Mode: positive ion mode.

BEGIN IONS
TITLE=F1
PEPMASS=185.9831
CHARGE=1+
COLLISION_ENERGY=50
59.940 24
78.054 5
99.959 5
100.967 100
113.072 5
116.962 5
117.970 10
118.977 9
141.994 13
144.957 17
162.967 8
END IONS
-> Likely inorganic or metal-containing ion. tR 414 s.

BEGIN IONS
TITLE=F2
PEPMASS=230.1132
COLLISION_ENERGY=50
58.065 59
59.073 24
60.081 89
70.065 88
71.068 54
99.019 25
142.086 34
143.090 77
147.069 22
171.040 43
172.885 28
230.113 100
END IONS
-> Neutral losses: C3H9N to 171.040. The spectrum may be mixed. tR 414 s.

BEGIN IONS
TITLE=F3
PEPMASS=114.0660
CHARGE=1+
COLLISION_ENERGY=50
43.018 10 C2H3O+ loss of C2H5N3
44.049 80 C2H6N+ loss of C2H2N2O
71.021 7
72.081 16
86.060 8
114.066 100 precursor
END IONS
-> [M+H]+ of C4H7N3O, probably Creatinine, CN1CC(=O)NC1=N. tR 415 s.
Ranked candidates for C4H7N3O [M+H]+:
- Creatinine, CN1CC(=O)NC1=N 86%
- something else 14%

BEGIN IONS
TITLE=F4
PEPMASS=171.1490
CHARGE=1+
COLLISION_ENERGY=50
46.065 100 C2H8N+
57.070 39 C4H9+
72.045 74 C3H6NO+ loss of C6H13N
89.071 52 C3H9N2O+ loss of C6H10
118.938 24
171.150 42 precursor
END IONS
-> C9H19N2O+; most likely C9H18N2O as [M+H]+. No structure assigned. tR 414 s.

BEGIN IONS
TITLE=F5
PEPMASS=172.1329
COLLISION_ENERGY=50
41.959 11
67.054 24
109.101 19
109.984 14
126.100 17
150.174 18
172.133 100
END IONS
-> Ion formula C9H18NO2+; adduct and structure open. A better scan would help confirm this. tR 415 s.

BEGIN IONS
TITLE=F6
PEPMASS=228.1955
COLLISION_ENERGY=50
81.070 72 C6H9+
95.086 100 C7H11+
127.909 54
169.043 100
END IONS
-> Ion formula C13H26NO2+; adduct and structure open. The spectrum may be mixed. tR 414 s.
Ranked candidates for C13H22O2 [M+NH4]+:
- 1,5-Dimethyl-1-vinylhex-4-enyl propionate, C=CC(C)(CCC=C(C)C)OC(=O)CC 30%
- Neryl propionate, CCC(=O)OCC=C(C)CCC=C(C)C 3%
- something else 67%

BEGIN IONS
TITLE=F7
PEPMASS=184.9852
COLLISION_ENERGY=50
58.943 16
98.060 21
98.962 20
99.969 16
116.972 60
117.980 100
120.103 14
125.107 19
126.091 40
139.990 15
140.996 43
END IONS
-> Likely inorganic or metal-containing ion. tR 414 s.

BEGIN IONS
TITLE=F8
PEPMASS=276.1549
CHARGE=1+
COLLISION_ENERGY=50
60.081 100 C3H10N+
61.992 16
109.040 18 C5H5N2O+
141.066 20 C6H9N2O2+
202.973 16
244.129 32 C10H18N3O4+ loss of CH4O
END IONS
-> Best ion formula, uncertain: C11H22N3O5+. tR 415 s.

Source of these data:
Sample origin: Homo sapiens (uninfected)
Mass spectrometer: Thermo Orbitrap Exploris 240
This injection: time: 8 h; material: red blood cells; health: uninfected; dose: 41 µM; chromatography: HILIC; Atlantis Premier BEH Z-HILIC (100 x 2.1mm, 1.7um)
Dataset: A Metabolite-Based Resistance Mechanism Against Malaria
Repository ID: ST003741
